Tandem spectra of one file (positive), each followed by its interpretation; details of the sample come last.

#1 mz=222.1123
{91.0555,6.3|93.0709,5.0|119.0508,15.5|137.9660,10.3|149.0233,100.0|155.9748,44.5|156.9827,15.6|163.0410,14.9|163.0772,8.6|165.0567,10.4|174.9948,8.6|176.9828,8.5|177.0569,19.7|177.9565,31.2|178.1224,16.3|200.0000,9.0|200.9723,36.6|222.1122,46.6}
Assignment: Best ion formula, uncertain: C12H16NO3+. Retention 285 s.

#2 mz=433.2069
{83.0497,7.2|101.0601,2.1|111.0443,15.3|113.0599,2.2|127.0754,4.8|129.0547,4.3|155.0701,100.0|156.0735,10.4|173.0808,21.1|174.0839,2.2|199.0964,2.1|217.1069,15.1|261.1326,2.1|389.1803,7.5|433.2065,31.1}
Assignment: Tentatively 1,4,7,14,17,20-hexaoxacyclohexacosane-8,13,21,26-tetrone, O=C1CCCCC(=O)OCCOCCOC(=O)CCCCC(=O)OCCOCCO1 (C20H32O10, [M+H]+). Likely class: Carboxylic acids and derivatives. Retention 274 s.
Possible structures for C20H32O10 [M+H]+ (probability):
1,4,7,14,17,20-hexaoxacyclohexacosane-8,13,21,26-tetrone, O=C1CCCCC(=O)OCCOCCOC(=O)CCCCC(=O)OCCOCCO1 0.67
none of these 0.33

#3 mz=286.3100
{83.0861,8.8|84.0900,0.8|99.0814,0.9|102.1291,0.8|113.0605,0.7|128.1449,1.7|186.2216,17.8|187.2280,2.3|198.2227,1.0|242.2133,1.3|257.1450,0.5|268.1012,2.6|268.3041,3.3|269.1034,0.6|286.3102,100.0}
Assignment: Best ion formula, uncertain: C18H40NO+. This scan alone may not settle the call. Retention 277 s.

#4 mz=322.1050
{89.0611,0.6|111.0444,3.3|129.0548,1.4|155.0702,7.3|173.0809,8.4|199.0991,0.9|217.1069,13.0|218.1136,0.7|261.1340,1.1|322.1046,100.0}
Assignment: C17H17NNaO4+; most likely C17H17NO4 as [M+Na]+. No structure assigned. Another ion of the same compound would help confirm this. Retention 281 s.

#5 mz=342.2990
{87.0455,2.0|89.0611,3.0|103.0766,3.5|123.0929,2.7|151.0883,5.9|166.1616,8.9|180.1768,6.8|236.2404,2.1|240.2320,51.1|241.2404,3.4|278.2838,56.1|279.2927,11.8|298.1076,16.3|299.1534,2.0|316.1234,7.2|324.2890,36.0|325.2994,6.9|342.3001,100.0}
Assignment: C20H40NO3+; most likely C20H39NO3 as [M+H]+. No structure assigned. This scan alone may not settle the call. Retention 277 s.

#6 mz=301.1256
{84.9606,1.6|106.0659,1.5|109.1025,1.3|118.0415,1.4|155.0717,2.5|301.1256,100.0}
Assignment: Best ion formula, uncertain: C17H18NO4+. What was isolated is the M+1 isotope of that ion. Retention 275 s.

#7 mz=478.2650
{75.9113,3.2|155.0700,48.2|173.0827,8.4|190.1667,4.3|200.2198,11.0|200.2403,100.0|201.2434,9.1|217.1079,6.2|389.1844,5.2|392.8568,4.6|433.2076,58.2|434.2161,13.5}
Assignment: Ion formula C22H40NO10+; adduct and structure open. This scan alone may not settle the call. Retention 275 s.

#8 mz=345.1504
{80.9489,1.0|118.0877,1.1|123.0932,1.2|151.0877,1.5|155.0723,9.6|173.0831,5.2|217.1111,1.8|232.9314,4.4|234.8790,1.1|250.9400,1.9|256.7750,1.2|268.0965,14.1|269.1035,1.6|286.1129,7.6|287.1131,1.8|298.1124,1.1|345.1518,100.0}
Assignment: Ion formula C14H26NaO8+; adduct and structure open. Another ion of the same compound would help confirm this. Retention 283 s.

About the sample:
Mass spectrometer: Q Exactive
Preparation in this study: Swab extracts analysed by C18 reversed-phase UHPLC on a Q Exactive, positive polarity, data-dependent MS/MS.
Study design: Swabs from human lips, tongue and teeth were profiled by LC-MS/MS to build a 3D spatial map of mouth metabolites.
This injection: run type: standard; method: C18 RP-UHPLC, Q Exactive, positive mode
Project: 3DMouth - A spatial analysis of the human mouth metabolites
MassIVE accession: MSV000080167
